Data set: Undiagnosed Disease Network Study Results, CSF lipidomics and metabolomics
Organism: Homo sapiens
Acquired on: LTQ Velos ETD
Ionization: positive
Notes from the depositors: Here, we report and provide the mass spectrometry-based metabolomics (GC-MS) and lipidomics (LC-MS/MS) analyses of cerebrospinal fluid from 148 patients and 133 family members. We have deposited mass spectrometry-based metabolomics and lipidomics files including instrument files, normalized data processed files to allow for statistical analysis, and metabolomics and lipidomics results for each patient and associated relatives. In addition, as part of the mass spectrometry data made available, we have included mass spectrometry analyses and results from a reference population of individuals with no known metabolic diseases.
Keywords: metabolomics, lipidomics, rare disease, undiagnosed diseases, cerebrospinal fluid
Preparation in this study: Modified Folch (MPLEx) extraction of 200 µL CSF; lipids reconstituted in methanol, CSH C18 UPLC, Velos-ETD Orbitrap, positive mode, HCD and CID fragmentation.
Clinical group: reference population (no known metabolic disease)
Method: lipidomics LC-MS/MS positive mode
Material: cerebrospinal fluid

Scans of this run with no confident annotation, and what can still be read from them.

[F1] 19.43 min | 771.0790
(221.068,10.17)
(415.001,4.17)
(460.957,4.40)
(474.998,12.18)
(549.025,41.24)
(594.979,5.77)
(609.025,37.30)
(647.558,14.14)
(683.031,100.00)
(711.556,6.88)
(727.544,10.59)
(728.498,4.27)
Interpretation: Reads as siloxane background ion. This scan alone may not settle the call. Estimated probability 0.93.

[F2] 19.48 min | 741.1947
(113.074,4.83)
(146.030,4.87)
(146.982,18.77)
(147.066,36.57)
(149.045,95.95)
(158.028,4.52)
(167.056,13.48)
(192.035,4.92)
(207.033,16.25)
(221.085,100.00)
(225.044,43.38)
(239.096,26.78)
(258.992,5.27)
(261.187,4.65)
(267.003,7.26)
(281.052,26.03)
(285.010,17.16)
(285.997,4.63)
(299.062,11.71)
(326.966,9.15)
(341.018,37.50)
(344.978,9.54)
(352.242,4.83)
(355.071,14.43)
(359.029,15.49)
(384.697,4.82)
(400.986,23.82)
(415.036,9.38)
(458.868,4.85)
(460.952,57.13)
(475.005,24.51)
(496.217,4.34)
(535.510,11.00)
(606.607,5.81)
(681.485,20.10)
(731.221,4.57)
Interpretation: Small ions: 167.056 C6H7N4O2+, 147.066 C6H11O4+.

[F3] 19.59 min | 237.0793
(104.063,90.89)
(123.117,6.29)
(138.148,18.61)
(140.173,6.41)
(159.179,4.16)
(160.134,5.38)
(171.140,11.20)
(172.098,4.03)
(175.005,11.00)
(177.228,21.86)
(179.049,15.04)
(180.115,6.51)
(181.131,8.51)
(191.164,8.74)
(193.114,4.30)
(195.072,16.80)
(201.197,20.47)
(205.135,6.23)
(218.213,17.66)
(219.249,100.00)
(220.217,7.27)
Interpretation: Unknown.

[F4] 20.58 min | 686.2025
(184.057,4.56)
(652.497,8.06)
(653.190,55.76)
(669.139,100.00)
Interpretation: Reads as siloxane background ion. This scan alone may not settle the call. Estimated probability 0.93.

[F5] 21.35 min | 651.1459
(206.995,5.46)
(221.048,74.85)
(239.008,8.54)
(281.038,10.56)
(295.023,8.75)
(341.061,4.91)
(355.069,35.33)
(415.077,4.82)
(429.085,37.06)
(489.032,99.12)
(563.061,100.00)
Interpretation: Reads as siloxane background ion. This scan alone may not settle the call. Estimated probability 0.93.
